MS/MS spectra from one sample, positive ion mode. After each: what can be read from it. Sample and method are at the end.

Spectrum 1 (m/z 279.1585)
strong (>30%): 149.0224 [C8H5O3+]
medium (5-30%): 121.0322 150.0243 205.0872 [C12H13O3+ (C4H10O lost)] 279.1561
weak (<5%): 167.0345 223.0963
Result: C16H23O4+; most likely C16H22O4 as [M+H]+. No structure assigned. Class: Benzene and substituted derivatives. Confidence 1.00. Retention time: 17.8 min.
Chance of each structure for C16H22O4 [M+H]+: 0.12 Dibutyl phthalate, CCCCOC(=O)c1ccccc1C(=O)OCCCC; 0.88 other

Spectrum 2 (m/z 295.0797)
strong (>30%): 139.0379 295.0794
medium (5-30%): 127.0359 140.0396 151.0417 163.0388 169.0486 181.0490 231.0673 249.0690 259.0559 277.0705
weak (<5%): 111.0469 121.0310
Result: Precursor loses H2O to 277.0705, C5H8O4 to 163.0388. Retention time: 5.7 min.

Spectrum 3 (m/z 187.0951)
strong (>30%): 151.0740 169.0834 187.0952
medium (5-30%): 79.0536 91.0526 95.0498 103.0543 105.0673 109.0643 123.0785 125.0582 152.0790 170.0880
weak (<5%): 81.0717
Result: Precursor loses H2O to 169.0834, 2 H2O to 151.0740, CH2O2 + H2O to 123.0785. Candidate ion formulas, none certain: C7H16NaO4+ (75% of fragment height). Retention time: 5.1 min.

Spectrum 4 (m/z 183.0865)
strong (>30%): 104.1063 147.0643 [C6H11O4+ (2 H2O lost)] 165.0769 [C6H13O5+ (H2O lost)]
medium (5-30%): 85.0296 [C4H5O2+ (C2H10O4 lost)] 129.0556 [C6H9O3+ (3 H2O lost)] 183.0861 [C6H15O6+ (precursor)]
Result: The ion is C6H15O6+. Confidence 1.00. Retention time: 1.8 min.

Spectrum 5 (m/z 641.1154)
strong (>30%): 139.0373 321.0605 [C15H13O8+]
medium (5-30%): 125.0237 [C6H5O3+] 183.0282 [C8H7O5+] 275.0560 [C14H11O6+] 303.0514 [C15H11O7+] 322.0644
weak (<5%): 150.0298 151.0356 229.0448 257.0468 641.1161 [C30H25O16+ (precursor)]
Result: Ion formula probably C30H25O16+. Confidence 0.74. Retention time: 4.9 min.

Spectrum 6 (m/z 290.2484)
strong (>30%): 290.2479 [C19H32NO+ (precursor)]
medium (5-30%): 272.2362 [C19H30N+ (H2O lost)]
weak (<5%): 91.0538 [C7H7+] 96.0823 [C6H10N+] 105.0684 [C8H9+] 117.0691 [C9H9+] 133.0786 134.0938 142.1577 [C9H20N+] 146.0968 [C10H12N+] 148.1094 160.1117 [C11H14N+] 198.1838 [C12H24NO+ (C7H8 lost)] 273.2386
Result: Tentatively Preubetain B, CCCCCCCC1CC(O)C(Cc2ccccc2)N1C (C19H31NO, [M+H]+). Confidence 0.61. Retention time: 16.2 min.
Chance of each structure for C19H31NO [M+H]+: 0.61 Preubetain B, CCCCCCCC1CC(O)C(Cc2ccccc2)N1C; 0.39 other

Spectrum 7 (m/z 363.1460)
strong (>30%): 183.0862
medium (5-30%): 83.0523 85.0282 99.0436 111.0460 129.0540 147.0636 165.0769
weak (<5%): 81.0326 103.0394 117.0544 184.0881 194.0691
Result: Candidate ion formulas, none certain: C20H19N4O3+ (87% of fragment height). Retention time: 1.8 min.

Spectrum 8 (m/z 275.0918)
strong (>30%): 257.0812 [C15H13O4+ (H2O lost)] 275.0909 [C15H15O5+ (precursor)]
medium (5-30%): 141.0643 169.0616 171.0546 183.0806 [C13H11O+ (C2H4O4 lost)] 186.0622 196.0532 197.0594 [C13H9O2+ (C2H6O3 lost)] 201.0950 211.0748 [C14H11O2+ (CH2O2 + H2O lost)] 214.0610 229.0870 [C14H13O3+ (CH2O2 lost)] 258.0869
Result: C15H15O5+; most likely C15H14O5 as [M+H]+. No structure assigned. Confidence 0.77. Retention time: 15.0 min.

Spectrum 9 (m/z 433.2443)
strong (>30%): 136.0758 [C8H10NO+] 334.1793 433.2463 [C22H33N4O5+ (precursor)]
medium (5-30%): 137.0802 143.1172 [C7H15N2O+] 207.1138 [C11H15N2O2+] 235.1231 [C16H15N2+] 263.1414 270.1814 [C13H24N3O3+] 335.1769 [C21H23N2O2+ (CH10N2O3 lost)] 362.2025 405.2469 [C21H33N4O4+ (CO lost)] 406.2536
weak (<5%): 119.0523
Result: Ion formula probably C22H33N4O5+. Confidence 0.64. Retention time: 15.5 min.
Chance of each structure: 0.07 CC1NC(=O)C(Cc2ccc(O)cc2)NC(=O)C(C(C)C)NC(=O)C(C(C)C)NC1=O as [M+H]+ (in silico); 0.05 CC1NC(=O)C(C(C)C)NC(=O)C(C(C)C)NC(=O)C(Cc2ccc(O)cc2)NC1=O as [M+H]+ (in silico); 0.03 Aspergillide F, CC(NC(=O)C(N)Cc1ccc(O)cc1)C(=O)NC(C(=O)NC(C(=O)O)C(C)C)C(C)C as [M+H-H2O]+; 0.85 other

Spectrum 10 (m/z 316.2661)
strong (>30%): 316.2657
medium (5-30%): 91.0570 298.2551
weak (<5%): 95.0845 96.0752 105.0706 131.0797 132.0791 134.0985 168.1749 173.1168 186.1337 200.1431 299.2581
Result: Precursor loses H2O to 298.2551. Low-mass fragments fit 168.1749 C11H22N+, 105.0706 C8H9+. Candidate ion formulas, none certain: C18H38NOS+ (59% of fragment height). Retention time: 16.6 min.

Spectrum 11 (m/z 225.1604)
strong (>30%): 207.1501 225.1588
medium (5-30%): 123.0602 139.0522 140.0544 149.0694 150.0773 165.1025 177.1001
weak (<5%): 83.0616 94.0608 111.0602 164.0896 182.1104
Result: Ion formula probably C12H21N2O2+. Retention time: 15.0 min.

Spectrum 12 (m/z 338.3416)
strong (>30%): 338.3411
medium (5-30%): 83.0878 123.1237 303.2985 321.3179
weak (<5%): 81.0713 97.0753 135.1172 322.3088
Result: The ion is C22H44NO+. Retention time: 17.8 min.

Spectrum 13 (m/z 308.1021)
strong (>30%): 265.0602 [C15H9N2O3+ (C2H5N lost)] 308.1035 [C17H14N3O3+ (precursor)]
medium (5-30%): 121.0249 146.0191 250.0709 266.0668
weak (<5%): 130.0320 267.0728
Result: C17H14N3O3+; most likely C17H13N3O3 as [M+H]+. No structure assigned. Class: Pyrimidodiazepines. Confidence 0.81. Retention time: 14.9 min.
Chance of each structure for C17H13N3O3 [M+H]+: 0.15 Circumdatin C, CC1NC(=O)c2cc(O)ccc2-n2c1nc1ccccc1c2=O; 0.14 Circumdatin G, CC1N=C(O)c2ccccc2-n2c1nc1c(O)cccc1c2=O; 0.06 CC1NC(=O)c2ccccc2-n2c1nc1ccc(O)cc1c2=O (in silico); 0.65 other

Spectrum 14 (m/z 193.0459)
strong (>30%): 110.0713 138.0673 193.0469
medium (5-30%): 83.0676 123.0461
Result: C8H10NaO4+; most likely C8H10O4 as [M+Na]+. No structure assigned. This ion alone may not settle the call. Confidence 0.82. Retention time: 10.2 min.

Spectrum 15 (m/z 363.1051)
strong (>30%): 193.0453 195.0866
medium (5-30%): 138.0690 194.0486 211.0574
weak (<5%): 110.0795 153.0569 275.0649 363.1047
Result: Candidate ion formulas, none certain: C13H19N2O10+ (95% of fragment height). Retention time: 10.2 min.

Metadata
The study covers: Eurotium cristatum, Cladosporium tenuissimum, Penicillium sp., Penicillium oxalicum
Medium: tea-based medium
Treatment: EGCG bioconversion by fungus
Dataset: 15 fungal isolates bioconversion EGCG
